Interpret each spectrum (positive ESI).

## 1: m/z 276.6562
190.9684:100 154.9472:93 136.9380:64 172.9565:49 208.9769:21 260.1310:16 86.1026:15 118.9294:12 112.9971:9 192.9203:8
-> Reads as inorganic or metal-containing ion. Estimated probability 0.80. Retention time: 182 s.

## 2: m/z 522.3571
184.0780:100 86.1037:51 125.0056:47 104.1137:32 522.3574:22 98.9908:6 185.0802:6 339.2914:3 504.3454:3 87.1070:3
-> Ion formula C26H53NO7P+; adduct and structure open. Some main peaks are unassigned, so the spectrum may be mixed. Retention time: 182 s.

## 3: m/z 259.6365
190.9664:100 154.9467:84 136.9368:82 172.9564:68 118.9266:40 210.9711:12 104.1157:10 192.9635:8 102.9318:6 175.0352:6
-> Reads as inorganic or metal-containing ion. Estimated probability 0.80. Retention time: 184 s.

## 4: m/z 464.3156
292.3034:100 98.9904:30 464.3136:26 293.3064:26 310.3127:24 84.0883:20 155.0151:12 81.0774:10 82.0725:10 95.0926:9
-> Likely the lipid LPE O-18:2 (C23H46NO6P, [M+H]+). Estimated probability 0.80. Retention time: 187 s.
Assigned peaks: 292.3034 = C20H38N+; 310.3127 = C20H40NO+; 464.3136 = C23H47NO6P+ precursor

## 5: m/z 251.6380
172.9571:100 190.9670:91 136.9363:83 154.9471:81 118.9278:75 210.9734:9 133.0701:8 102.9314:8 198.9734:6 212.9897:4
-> Reads as inorganic or metal-containing ion. Estimated probability 0.80. Retention time: 187 s.

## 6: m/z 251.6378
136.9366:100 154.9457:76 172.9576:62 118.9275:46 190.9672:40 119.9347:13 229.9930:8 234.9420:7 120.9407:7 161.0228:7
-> Reads as inorganic or metal-containing ion. Estimated probability 0.80. Retention time: 188 s.

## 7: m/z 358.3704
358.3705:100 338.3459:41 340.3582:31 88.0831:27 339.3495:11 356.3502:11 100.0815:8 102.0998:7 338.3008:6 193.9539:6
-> Best ion formula, uncertain: C22H48NO2+. This scan alone may not settle the call. Retention time: 188 s.

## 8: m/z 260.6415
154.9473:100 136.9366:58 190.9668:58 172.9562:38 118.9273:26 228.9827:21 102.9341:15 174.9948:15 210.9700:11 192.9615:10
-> Reads as inorganic or metal-containing ion. This scan alone may not settle the call. Estimated probability 0.75. Retention time: 188 s.

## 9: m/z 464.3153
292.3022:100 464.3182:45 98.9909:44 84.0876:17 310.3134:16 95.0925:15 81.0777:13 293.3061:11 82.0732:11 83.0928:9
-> Likely the lipid LPE O-18:2 (C23H46NO6P, [M+H]+). Estimated probability 0.79. Retention time: 189 s.
Assigned peaks: 292.3022 = C20H38N+; 310.3134 = C20H40NO+; 464.3182 = C23H47NO6P+ precursor

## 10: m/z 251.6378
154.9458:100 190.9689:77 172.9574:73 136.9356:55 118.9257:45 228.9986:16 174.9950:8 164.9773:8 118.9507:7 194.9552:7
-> Reads as inorganic or metal-containing ion. Estimated probability 0.80. Retention time: 189 s.

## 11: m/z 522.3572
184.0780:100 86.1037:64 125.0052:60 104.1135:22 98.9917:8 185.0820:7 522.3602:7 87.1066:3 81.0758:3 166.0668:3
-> Best ion formula, uncertain: C26H53NO7P+. Some main peaks are unassigned, so the spectrum may be mixed. Retention time: 190 s.

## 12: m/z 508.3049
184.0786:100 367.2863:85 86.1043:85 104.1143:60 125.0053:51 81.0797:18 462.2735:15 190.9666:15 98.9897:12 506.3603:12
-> Ion formula C24H47NO8P+; adduct and structure open. Some main peaks are unassigned, so the spectrum may be mixed. Retention time: 191 s.

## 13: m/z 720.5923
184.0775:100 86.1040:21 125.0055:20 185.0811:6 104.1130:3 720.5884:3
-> Likely the lipid PC O-32:0 (C40H82NO7P, [M+H]+). Estimated probability 0.90. Retention time: 192 s.
Assigned peaks: 184.0775 = C12H10NO+; 720.5884 = C40H83NO7P+ precursor

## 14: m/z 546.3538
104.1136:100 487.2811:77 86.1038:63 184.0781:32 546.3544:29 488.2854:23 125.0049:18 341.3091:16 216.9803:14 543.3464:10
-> Best ion formula, uncertain: C26H54NNaO7P+. Some main peaks are unassigned, so the spectrum may be mixed. Retention time: 194 s.

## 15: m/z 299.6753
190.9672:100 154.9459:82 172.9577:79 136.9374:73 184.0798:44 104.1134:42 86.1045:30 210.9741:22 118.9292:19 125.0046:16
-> Reads as inorganic or metal-containing ion. Estimated probability 0.80. Retention time: 194 s.

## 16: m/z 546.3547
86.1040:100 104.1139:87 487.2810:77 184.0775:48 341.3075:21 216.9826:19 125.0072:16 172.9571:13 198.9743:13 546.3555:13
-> Best ion formula, uncertain: C26H54NNaO7P+. Retention time: 195 s.

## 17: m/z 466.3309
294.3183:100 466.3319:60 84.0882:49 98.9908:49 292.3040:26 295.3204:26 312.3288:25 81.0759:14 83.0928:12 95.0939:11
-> Tentatively the lipid LPE O-18:1 (C23H48NO6P, [M+H]+). Estimated probability 0.58. Retention time: 198 s.
Assigned peaks: 292.3040 = C20H38N+; 294.3183 = C20H40N+; 312.3288 = C20H42NO+; 466.3319 = C23H49NO6P+ precursor

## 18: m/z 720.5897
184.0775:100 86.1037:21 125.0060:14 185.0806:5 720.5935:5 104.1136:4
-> Likely the lipid PC O-32:0 (C40H82NO7P, [M+H]+). Estimated probability 0.89. Retention time: 199 s.
Assigned peaks: 184.0775 = C12H10NO+; 720.5935 = C40H83NO7P+ precursor

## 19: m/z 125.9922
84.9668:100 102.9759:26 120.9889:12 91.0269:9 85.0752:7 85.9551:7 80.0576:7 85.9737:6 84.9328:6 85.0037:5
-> Reads as inorganic or metal-containing ion. Estimated probability 0.80. Retention time: 202 s.

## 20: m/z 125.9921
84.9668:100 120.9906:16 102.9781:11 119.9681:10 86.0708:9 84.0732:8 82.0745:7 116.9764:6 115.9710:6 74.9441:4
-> Reads as inorganic or metal-containing ion. Estimated probability 0.80. Retention time: 206 s.

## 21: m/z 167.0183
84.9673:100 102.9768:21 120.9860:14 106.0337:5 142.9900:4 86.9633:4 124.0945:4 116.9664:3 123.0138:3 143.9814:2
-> Reads as inorganic or metal-containing ion. Estimated probability 0.80. Retention time: 206 s.

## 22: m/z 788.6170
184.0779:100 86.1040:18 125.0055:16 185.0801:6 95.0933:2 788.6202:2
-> Likely the lipid PC 36:1 (C44H86NO8P, [M+H]+). This scan alone may not settle the call. Estimated probability 0.82. Retention time: 207 s.
Assigned peaks: 184.0779 = C12H10NO+; 788.6202 = C44H87NO8P+ precursor

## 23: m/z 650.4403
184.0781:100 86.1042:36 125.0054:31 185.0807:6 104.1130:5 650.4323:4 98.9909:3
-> Best ion formula, uncertain: C33H65NO9P+. This scan alone may not settle the call. Estimated probability 0.83. Retention time: 208 s.
Assigned peaks: 184.0781 = C12H10NO+

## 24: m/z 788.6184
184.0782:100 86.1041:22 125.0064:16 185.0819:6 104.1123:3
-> Likely the lipid PC 36:1 (C44H86NO8P, [M+H]+). This scan alone may not settle the call. Estimated probability 0.80. Retention time: 208 s.
Assigned peaks: 184.0782 = C12H10NO+

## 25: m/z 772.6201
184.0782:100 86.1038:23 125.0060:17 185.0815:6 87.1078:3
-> C44H87NO7P+; most likely C44H86NO7P as [M+H]+. No structure assigned. This scan alone may not settle the call. Estimated probability 0.91. Retention time: 209 s.
Assigned peaks: 184.0782 = C12H10NO+

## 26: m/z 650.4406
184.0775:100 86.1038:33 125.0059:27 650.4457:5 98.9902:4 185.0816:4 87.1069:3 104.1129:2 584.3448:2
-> Tentatively the lipid PC 25:1;O (C33H64NO9P, [M+H]+). Estimated probability 0.51. Retention time: 210 s.
Assigned peaks: 184.0775 = C12H10NO+; 650.4457 = C33H65NO9P+ precursor

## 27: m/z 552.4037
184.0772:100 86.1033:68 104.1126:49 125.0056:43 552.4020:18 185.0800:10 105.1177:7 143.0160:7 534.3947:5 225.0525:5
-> Likely the lipid PC O-20:0 (C28H58NO7P, [M+H]+). Some main peaks are unassigned, so the spectrum may be mixed. Retention time: 214 s.

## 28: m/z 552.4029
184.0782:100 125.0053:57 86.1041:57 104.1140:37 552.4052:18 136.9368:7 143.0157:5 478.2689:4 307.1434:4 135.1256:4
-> C28H59NO7P+; most likely C28H58NO7P as [M+H]+. No structure assigned. Some main peaks are unassigned, so the spectrum may be mixed. Retention time: 215 s.

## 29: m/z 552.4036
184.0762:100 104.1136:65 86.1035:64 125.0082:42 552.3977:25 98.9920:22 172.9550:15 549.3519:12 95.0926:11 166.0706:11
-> Ion formula C28H59NO7P+; adduct and structure open. Retention time: 217 s.

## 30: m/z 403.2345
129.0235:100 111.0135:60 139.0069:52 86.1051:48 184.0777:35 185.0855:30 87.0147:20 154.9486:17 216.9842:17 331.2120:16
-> Best ion formula, uncertain: C20H35O8+. Some main peaks are unassigned, so the spectrum may be mixed. Retention time: 218 s.

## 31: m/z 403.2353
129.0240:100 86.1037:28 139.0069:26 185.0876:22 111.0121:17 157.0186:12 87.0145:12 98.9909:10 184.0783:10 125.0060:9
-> Best ion formula, uncertain: C20H35O8+. Some main peaks are unassigned, so the spectrum may be mixed. Retention time: 219 s.

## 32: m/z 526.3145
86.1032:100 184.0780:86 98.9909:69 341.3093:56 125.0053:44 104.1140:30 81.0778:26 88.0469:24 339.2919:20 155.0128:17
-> Best ion formula, uncertain: C24H49NO9P+. Some main peaks are unassigned, so the spectrum may be mixed. Retention time: 224 s.

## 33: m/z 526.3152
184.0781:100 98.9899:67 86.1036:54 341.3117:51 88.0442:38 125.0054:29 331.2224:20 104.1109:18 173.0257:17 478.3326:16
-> Tentatively the lipid PC 16:0;O (C24H48NO9P, [M+H]+). Retention time: 225 s.

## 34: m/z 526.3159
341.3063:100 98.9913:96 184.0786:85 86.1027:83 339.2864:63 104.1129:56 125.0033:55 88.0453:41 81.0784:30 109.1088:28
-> Best ion formula, uncertain: C24H49NO9P+. This scan alone may not settle the call. Retention time: 226 s.

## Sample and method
Sample origin: Mus musculus
MS platform: impact
Treatment: Leishmania major infection
Time: 8 weeks post-infection
Material: ear tissue, lesion-adjacent edge or matched edge
Extract: organic (dichloromethane:methanol 3:1)
Data set: Leishmania major ear infection Apr 2017
Keywords: cutaneous leishmaniasis, ear
